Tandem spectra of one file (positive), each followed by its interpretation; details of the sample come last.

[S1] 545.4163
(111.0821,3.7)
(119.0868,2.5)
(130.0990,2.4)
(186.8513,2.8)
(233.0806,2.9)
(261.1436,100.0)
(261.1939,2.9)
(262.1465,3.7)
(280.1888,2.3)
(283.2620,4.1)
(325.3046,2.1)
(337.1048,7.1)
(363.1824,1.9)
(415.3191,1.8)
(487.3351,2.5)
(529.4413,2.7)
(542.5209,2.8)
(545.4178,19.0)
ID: Tentative composition C32H58NaO5+. A better scan would help confirm this. Eluted at 10.5 min.

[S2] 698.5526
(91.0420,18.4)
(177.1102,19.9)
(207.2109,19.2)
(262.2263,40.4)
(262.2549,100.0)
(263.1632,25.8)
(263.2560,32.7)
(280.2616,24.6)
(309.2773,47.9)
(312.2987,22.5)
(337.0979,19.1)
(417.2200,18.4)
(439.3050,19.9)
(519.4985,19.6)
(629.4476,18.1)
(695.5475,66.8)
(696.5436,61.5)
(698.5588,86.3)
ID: Tentative composition C40H76NO8+. Eluted at 10.4 min.

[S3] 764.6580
(113.0613,2.5)
(117.0938,3.8)
(133.0827,2.9)
(139.1113,3.5)
(175.1352,2.7)
(211.0969,2.9)
(283.2617,100.0) "C18H35O2+"
(284.2623,26.6)
(307.2587,5.3)
(308.2669,3.0)
(337.1030,3.5)
(411.3803,2.4)
(479.3375,2.8)
(629.4236,2.8)
(629.4636,3.2)
(761.5869,4.2)
(762.5660,2.6)
(764.6560,16.6) "C43H90NO9+ precursor"
ID: Tentatively CCCCCCCCCCCCCCCC(=O)OCCOCCOCCOCCOCCOCCOCCOCCCCCCCCCCCCC or a related isomer (C43H86O9, [M+NH4]+). Estimated probability 0.50. Eluted at 10.7 min.
Ranked candidates for C43H86O9 [M+NH4]+: CCCCCCCCCCCCCCCC(=O)OCCOCCOCCOCCOCCOCCOCCOCCCCCCCCCCCCC (50%); not listed (50%)

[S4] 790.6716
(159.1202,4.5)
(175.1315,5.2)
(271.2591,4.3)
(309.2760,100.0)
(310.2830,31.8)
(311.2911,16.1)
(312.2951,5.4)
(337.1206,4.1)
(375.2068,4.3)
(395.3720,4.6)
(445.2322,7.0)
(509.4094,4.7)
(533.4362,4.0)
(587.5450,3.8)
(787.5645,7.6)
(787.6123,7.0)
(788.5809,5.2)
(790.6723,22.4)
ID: Tentative composition C45H92NO9+. A better scan would help confirm this. Eluted at 10.8 min.

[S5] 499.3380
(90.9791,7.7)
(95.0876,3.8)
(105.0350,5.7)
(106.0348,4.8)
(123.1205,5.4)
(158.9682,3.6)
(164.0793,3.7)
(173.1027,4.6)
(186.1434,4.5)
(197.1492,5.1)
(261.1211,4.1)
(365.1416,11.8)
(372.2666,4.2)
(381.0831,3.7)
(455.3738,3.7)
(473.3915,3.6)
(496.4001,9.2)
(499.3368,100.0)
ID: Tentative composition C29H48NaO5+. Another ion of the same compound would help confirm this. Eluted at 10.7 min.

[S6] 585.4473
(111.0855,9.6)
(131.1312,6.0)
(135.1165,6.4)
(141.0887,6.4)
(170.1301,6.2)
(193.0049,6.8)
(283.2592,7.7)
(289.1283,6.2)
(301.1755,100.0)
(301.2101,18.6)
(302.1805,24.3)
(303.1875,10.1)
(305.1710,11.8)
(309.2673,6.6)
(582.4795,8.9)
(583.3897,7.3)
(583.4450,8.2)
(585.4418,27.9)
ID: Tentative composition C37H61O5+. A better scan would help confirm this. Some main peaks are unassigned, so the spectrum may be mixed. Eluted at 11.1 min.

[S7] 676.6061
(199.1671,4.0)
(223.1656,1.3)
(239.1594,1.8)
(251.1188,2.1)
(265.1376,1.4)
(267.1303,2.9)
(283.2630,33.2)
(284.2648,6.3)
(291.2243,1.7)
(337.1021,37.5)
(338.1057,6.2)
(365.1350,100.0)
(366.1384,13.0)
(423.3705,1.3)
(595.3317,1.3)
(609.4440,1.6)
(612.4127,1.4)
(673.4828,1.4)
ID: Tentative composition C39H82NO7+. Eluted at 10.6 min.

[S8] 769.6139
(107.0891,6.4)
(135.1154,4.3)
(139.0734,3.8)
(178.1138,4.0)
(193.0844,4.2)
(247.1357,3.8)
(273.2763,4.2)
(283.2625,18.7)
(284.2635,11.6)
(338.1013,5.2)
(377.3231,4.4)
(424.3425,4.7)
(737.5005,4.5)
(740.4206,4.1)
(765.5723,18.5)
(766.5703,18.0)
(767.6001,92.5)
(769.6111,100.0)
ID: Tentative composition C43H86NaO9+. Another ion of the same compound would help confirm this. Eluted at 11.0 min.

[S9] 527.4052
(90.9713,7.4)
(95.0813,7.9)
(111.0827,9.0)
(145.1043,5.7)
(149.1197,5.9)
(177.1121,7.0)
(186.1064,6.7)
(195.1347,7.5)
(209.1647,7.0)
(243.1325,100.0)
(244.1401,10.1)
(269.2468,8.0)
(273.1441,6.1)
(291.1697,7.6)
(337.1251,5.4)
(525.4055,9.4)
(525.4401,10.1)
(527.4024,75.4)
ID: Tentative composition C32H56NaO4+. Another ion of the same compound would help confirm this. Some main peaks are unassigned, so the spectrum may be mixed. Eluted at 10.8 min.

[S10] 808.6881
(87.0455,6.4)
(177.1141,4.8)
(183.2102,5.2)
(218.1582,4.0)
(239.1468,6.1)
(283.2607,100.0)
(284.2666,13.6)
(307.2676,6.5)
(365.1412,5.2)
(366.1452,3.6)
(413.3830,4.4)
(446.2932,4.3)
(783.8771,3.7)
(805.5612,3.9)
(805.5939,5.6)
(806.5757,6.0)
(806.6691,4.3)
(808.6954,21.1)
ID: Tentative composition C45H94NO10+. A better scan would help confirm this. Eluted at 10.6 min.

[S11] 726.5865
(149.1300,8.8)
(168.1120,4.9)
(247.2108,6.3)
(250.2496,5.0)
(262.2518,100.0) "C18H32N+"
(263.2528,24.9)
(280.2636,17.7) "C18H34NO+"
(307.2716,5.0)
(467.2750,7.2)
(494.3750,7.3)
(528.5059,11.7)
(546.5228,29.2) "C36H68NO2+"
(547.5302,8.5)
(723.5049,5.5)
(723.5727,58.0)
(724.2442,5.8)
(724.5733,47.7)
(726.5922,91.3) "C42H80NO8+ precursor"
ID: Likely the lipid HexCer 36:2;O2 (C42H79NO8, [M+H]+). Estimated probability 0.89. Eluted at 11.2 min.

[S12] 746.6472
(109.1015,4.6) "C8H13+"
(158.9591,4.5)
(177.1125,9.8)
(226.9520,5.6)
(283.1733,3.9)
(283.2645,6.2)
(309.2775,100.0) "C20H37O2+"
(310.2862,13.5)
(311.2919,14.6) "C20H39O2+"
(315.2984,4.6)
(335.2148,5.8)
(335.2939,6.0) "C22H39O2+"
(337.1013,10.8)
(397.3890,6.2)
(466.3806,5.0)
(743.5194,4.1)
(743.5766,5.2)
(744.5909,4.5)
ID: Tentative composition C43H88NO8+. Another ion of the same compound would help confirm this. Estimated probability 0.68. Eluted at 10.6 min.

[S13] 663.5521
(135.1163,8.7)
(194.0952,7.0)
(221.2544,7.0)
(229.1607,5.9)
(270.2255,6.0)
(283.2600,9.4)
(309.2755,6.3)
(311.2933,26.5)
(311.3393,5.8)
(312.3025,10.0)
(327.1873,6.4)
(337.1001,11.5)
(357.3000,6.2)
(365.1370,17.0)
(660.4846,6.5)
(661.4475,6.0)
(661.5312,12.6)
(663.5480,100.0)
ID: Fragments with one fitting formula: 135.1163 C10H15+. Eluted at 11.0 min.

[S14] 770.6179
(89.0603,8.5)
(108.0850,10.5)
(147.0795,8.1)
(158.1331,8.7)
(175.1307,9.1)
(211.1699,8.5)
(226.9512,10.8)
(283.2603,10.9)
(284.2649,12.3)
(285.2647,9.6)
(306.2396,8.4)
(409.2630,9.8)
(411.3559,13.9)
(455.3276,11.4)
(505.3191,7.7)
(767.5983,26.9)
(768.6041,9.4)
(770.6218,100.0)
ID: Fragments with one fitting formula: 89.0603 C4H9O2+. Eluted at 10.6 min.

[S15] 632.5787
(121.1043,3.9)
(147.1164,3.1)
(179.1051,3.3)
(233.0748,14.7)
(234.0787,5.9)
(259.1622,3.8)
(283.2621,100.0) "C18H35O2+"
(284.2641,15.1)
(307.2569,4.4)
(309.2695,5.7)
(319.1801,5.8)
(347.2217,5.0)
(350.2204,3.7)
(359.2000,5.1)
(562.4426,3.6)
(609.7379,3.7)
(629.4572,9.2)
(630.4805,6.2)
ID: Likely formula C37H74O6 ([M+NH4]+, ion C37H78NO6+). Class: Fatty Acyls. A better scan would help confirm this. Estimated probability 0.91. Eluted at 11.0 min.
Ranked candidates for C37H74O6 [M+NH4]+: CCCCCCCCCCCCCCCC(=O)OCCOCCOCCOCCOCCCCCCCCCCCCC (45%); not listed (55%)

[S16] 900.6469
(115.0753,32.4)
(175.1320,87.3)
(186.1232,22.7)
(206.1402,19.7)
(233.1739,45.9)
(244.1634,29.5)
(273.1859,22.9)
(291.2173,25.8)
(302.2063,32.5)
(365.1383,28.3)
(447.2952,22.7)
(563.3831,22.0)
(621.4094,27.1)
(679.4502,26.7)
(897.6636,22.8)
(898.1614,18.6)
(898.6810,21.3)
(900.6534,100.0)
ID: Fragments with one fitting formula: 115.0753 C6H11O2+. Eluted at 10.7 min.

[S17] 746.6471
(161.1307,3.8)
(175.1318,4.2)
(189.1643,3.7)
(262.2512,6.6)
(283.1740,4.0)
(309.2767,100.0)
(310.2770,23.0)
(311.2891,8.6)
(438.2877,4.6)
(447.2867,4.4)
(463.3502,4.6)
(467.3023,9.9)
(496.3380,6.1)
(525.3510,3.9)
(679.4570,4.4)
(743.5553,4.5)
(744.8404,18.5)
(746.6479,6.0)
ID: Candidate ion formulas, none certain: C43H88NO8+ 0.19. Eluted at 11.1 min.

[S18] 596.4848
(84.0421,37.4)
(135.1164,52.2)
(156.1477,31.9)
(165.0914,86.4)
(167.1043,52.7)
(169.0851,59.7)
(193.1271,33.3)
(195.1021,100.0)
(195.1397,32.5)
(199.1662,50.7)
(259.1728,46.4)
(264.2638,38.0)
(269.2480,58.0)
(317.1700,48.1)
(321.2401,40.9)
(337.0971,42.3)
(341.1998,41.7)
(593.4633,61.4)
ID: Composition C35H66NO6+; not identified further. A better scan would help confirm this. Eluted at 10.7 min.

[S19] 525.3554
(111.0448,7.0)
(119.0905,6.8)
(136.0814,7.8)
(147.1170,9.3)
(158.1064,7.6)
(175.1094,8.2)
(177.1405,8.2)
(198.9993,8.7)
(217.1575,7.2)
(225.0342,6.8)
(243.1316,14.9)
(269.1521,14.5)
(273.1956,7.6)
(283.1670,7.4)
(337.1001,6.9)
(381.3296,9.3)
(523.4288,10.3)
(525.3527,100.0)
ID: Tentative composition C31H50NaO5+. A better scan would help confirm this. Eluted at 10.7 min.

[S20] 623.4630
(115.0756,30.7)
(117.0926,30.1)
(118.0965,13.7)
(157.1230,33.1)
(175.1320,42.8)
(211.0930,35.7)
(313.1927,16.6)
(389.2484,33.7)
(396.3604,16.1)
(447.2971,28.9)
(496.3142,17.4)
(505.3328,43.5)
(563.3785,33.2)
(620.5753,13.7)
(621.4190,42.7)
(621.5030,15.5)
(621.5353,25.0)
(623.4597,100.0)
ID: Tentative composition C38H64NaO5+. Another ion of the same compound would help confirm this. Eluted at 11.1 min.

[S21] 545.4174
(109.0632,6.9)
(109.0820,6.5)
(109.1004,6.7) "C8H13+"
(233.1131,100.0) "C12H18NaO3+"
(234.1185,18.3)
(235.1248,7.2)
(236.1335,6.7)
(241.2656,7.2)
(251.1291,10.8)
(261.1431,17.6)
(263.1589,10.9)
(289.1743,6.7)
(333.2432,7.6) "C21H33O3+"
(337.1015,18.0)
(338.1014,7.8)
(433.1556,6.9)
(543.4196,8.6)
(545.4142,53.0) "C32H58NaO5+ precursor"
ID: Tentative composition C32H58NaO5+. A better scan would help confirm this. Estimated probability 0.57. Eluted at 10.9 min.

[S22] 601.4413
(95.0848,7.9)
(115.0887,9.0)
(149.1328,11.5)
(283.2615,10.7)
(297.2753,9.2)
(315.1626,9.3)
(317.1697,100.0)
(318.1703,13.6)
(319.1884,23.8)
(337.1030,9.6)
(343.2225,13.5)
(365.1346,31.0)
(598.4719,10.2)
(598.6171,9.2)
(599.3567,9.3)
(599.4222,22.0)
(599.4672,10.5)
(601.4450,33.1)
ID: Tentative composition C37H61O6+. A better scan would help confirm this. Some main peaks are unassigned, so the spectrum may be mixed. Eluted at 10.7 min.

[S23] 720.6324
(87.0439,12.3) "C4H7O2+"
(115.0742,15.2) "C6H11O2+"
(117.0907,26.5) "C6H13O2+"
(157.1205,14.5)
(175.1330,30.5) "C9H19O3+"
(233.1737,45.8) "C12H25O4+"
(244.1668,15.7)
(283.2620,100.0) "C18H35O2+"
(284.2620,25.3)
(291.2154,17.0) "C15H31O5+"
(389.2520,22.5) "C20H37O7+"
(447.2926,30.3)
(465.3381,12.8)
(505.3369,11.5)
(563.3875,16.9)
(621.4185,22.9)
(679.4580,15.2)
(720.6307,56.8) "C41H86NO8+ precursor"
ID: Tentatively CCCCCCCCCCCCCCCC(=O)OCCOCCOCCOCCOCCOCCOCCCCCCCCCCCCC or a related isomer (C41H82O8, [M+NH4]+). A better scan would help confirm this. Estimated probability 0.56. Eluted at 10.6 min.
Ranked candidates for C41H82O8 [M+NH4]+: CCCCCCCCCCCCCCCC(=O)OCCOCCOCCOCCOCCOCCOCCCCCCCCCCCCC (56%); not listed (44%)

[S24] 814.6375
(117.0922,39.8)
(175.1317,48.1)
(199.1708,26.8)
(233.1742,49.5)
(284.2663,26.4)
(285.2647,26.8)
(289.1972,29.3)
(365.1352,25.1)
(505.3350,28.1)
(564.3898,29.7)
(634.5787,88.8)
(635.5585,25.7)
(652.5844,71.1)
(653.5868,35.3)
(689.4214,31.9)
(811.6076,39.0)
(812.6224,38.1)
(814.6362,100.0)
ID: Tentative composition C46H88NO10+. Eluted at 10.6 min.

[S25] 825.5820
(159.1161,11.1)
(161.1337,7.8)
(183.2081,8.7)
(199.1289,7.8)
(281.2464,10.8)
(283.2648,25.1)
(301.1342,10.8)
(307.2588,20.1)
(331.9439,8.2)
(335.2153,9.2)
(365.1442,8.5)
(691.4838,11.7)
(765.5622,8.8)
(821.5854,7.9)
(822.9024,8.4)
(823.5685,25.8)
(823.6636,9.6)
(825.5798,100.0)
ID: Mass differences fit C2H4O2 to 765.5622. Fragments with one fitting formula: 159.1161 C12H15+. Eluted at 10.9 min.

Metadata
Organism: Homo sapiens
Acquired on: maXis
Study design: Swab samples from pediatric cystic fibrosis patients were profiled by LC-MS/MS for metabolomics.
Clinical group: pediatric cystic fibrosis
Method: maXis LC-MS/MS
Study: Pediatric CF samples
Tags: Cystic fibrosis, pediatric
